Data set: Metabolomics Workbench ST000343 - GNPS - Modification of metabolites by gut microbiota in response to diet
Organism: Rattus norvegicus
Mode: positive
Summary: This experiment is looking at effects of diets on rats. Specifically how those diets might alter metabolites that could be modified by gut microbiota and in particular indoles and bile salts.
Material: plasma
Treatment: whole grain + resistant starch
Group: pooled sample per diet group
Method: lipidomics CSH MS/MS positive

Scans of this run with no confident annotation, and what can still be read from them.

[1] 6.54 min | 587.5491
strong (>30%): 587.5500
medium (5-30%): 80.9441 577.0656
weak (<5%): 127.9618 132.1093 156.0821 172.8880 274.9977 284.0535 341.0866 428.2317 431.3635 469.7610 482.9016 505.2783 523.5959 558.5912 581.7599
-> Best ion formula, uncertain: C36H72N2NaO2+. Another ion of the same compound would help confirm this.

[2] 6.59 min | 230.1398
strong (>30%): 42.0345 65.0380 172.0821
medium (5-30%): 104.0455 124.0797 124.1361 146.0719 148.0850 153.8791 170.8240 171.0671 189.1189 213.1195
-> Best ion formula, uncertain: C12H16N5+. The call may need more than this one scan. Some main peaks are unassigned, so the spectrum may be mixed.

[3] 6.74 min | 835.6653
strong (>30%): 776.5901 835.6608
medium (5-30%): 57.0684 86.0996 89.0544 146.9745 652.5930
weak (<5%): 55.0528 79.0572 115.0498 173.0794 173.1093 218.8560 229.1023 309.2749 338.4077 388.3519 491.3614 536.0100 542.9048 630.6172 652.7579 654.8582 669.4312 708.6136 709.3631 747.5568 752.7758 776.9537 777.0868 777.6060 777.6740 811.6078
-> Likely formula C47H93N2O6P ([M+Na]+, ion C47H93N2NaO6P+). Estimated probability 0.82.
Peak assignments: 309.2749 = C18H38NaO2+; 630.6172 = C42H80NO2+; 776.5901 = C44H84NNaO6P+ (loss of C3H9N); 835.6608 = C47H93N2NaO6P+ (precursor)

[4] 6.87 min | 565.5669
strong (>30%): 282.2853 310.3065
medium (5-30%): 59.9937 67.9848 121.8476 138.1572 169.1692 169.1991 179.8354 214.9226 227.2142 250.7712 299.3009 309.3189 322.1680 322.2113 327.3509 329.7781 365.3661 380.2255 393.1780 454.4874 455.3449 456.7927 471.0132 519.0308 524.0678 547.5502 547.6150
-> Best ion formula, uncertain: C36H73N2O2+. Some main peaks are unassigned, so the spectrum may be mixed.

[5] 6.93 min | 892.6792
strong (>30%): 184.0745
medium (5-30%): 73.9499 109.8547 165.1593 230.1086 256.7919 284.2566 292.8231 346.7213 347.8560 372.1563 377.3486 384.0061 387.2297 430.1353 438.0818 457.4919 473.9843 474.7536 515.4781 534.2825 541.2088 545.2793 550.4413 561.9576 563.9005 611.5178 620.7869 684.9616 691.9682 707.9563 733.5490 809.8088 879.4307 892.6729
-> Likely formula C52H94NO8P ([M+H]+, ion C52H95NO8P+). Estimated probability 0.75.
Peak assignments: 184.0745 = C12H10NO+; 284.2566 = C17H34NO2+; 372.1563 = C17H27NO6P+; 733.5490 = C44H78O6P+; 892.6729 = C52H95NO8P+ (precursor)

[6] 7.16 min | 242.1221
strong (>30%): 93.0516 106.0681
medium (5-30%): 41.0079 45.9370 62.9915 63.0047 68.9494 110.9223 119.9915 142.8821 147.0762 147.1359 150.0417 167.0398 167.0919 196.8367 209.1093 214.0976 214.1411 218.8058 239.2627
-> Best ion formula, uncertain: C12H20NO2S+. This scan alone may not settle the call. Some main peaks are unassigned, so the spectrum may be mixed.

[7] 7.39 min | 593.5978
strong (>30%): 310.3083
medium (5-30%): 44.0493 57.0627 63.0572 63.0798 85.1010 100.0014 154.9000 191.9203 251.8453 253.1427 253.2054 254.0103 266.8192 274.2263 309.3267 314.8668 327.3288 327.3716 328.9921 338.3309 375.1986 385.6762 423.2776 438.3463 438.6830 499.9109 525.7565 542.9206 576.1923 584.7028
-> [M+H]+ of C38H76N2O2; a weak lead is CCCCCCCCCCCCCCCCCC(=O)NCCNC(=O)CCCCCCCCCCCCCCCCC or something close to it. Likely class: Fatty Acyls. Estimated probability 0.65.
Peak assignments: 44.0493 = C2H6N+; 85.1010 = C6H13+; 309.3267 = C20H41N2+; 310.3083 = C20H40NO+; 327.3716 = C21H47N2+
Chance of each structure for C38H76N2O2 [M+H]+: CCCCCCCCCCCCCCCCCC(=O)NCCNC(=O)CCCCCCCCCCCCCCCCC 65%; CC(C)CCCCCCCCCCCCCCC(=O)NCCNC(=O)CCCCCCCCCCCCCCC(C)C 7%; none of these 28%

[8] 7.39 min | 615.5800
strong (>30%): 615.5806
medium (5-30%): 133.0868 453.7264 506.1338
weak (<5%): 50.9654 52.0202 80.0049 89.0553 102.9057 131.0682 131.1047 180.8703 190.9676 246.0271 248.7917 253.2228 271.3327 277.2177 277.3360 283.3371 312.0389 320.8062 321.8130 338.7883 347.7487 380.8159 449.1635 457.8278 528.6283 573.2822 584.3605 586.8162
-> Best ion formula, uncertain: C38H76N2NaO2+. Another ion of the same compound would help confirm this.

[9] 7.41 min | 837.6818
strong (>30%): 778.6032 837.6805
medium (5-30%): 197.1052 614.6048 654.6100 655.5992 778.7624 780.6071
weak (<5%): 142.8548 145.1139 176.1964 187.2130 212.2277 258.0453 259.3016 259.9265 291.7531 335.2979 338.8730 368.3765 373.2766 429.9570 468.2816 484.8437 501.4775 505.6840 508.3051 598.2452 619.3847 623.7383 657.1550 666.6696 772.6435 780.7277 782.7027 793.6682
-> Likely formula C47H95N2O6P ([M+Na]+, ion C47H95N2NaO6P+). Likely class: Sphingolipids. Estimated probability 0.75.
Peak assignments: 778.6032 = C44H86NNaO6P+ (loss of C3H9N); 837.6805 = C47H95N2NaO6P+ (precursor)

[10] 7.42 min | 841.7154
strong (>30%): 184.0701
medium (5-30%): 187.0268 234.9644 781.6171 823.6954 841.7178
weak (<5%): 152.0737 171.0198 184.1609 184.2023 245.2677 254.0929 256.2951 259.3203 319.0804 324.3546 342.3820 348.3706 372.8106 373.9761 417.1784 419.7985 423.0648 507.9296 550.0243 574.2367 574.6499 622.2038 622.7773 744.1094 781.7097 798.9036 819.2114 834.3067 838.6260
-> Best ion formula, uncertain: C49H98N2O6P+.

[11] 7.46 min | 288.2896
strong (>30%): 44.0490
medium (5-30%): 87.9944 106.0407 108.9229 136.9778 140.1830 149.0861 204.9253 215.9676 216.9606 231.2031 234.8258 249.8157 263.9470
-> Candidate ion formulas, none certain: C17H38NO2+ (score 0.16, explains 29%).

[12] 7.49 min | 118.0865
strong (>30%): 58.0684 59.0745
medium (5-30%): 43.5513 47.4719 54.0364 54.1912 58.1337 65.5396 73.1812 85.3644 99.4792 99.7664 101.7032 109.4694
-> Ion formula C5H12NO2+; adduct and structure open. Some main peaks are unassigned, so the spectrum may be mixed.

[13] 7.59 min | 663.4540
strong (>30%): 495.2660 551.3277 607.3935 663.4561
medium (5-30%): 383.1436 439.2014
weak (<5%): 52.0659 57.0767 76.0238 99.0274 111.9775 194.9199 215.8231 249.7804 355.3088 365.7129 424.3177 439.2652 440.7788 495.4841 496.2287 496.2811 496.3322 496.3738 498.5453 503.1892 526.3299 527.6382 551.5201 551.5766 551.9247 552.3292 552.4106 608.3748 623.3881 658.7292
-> [M+H]+ of C42H63O4P; a weak lead is Tris(2,4-di-tert-butylphenyl)phosphate, CC(C)(C)c1ccc(OP(=O)(Oc2ccc(C(C)(C)C)cc2C(C)(C)C)Oc2ccc(C(C)(C)C)cc2C(C)(C)C)c(C(C)(C)C)c1 or something close to it. This scan alone may not settle the call. Estimated probability 0.69.
Peak assignments: 439.2014 = C26H32O4P+; 495.2660 = C30H40O4P+; 551.3277 = C34H48O4P+; 663.4561 = C42H64O4P+ (precursor)
Chance of each structure for C42H63O4P [M+H]+: Tris(2,4-di-tert-butylphenyl)phosphate, CC(C)(C)c1ccc(OP(=O)(Oc2ccc(C(C)(C)C)cc2C(C)(C)C)Oc2ccc(C(C)(C)C)cc2C(C)(C)C)c(C(C)(C)C)c1 38%; tris(2,3-ditert-butylphenyl) phosphate, CC(C)(C)c1cccc(OP(=O)(Oc2cccc(C(C)(C)C)c2C(C)(C)C)Oc2cccc(C(C)(C)C)c2C(C)(C)C)c1C(C)(C)C 4%; none of these 58%

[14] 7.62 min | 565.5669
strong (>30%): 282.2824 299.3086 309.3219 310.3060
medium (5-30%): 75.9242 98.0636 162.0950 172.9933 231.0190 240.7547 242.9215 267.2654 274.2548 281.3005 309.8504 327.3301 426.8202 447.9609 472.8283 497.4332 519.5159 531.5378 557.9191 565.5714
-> Best ion formula, uncertain: C36H73N2O2+. The call may need more than this one scan. Some main peaks are unassigned, so the spectrum may be mixed.

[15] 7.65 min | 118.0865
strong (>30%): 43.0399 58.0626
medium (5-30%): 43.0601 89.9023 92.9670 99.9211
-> Best ion formula, uncertain: C5H12NO2+. Some main peaks are unassigned, so the spectrum may be mixed.

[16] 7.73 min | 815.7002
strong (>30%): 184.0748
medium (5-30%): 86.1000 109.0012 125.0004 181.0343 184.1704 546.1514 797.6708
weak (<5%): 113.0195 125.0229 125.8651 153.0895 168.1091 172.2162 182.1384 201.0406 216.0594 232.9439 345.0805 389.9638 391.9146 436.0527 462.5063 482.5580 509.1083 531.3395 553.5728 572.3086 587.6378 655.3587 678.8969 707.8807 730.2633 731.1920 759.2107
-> Likely formula C47H95N2O6P ([M+H]+, ion C47H96N2O6P+). Likely class: Sphingolipids. Estimated probability 0.91.
Peak assignments: 125.0004 = C2H6O4P+; 125.0229 = C6H5O3+; 184.0748 = C12H10NO+
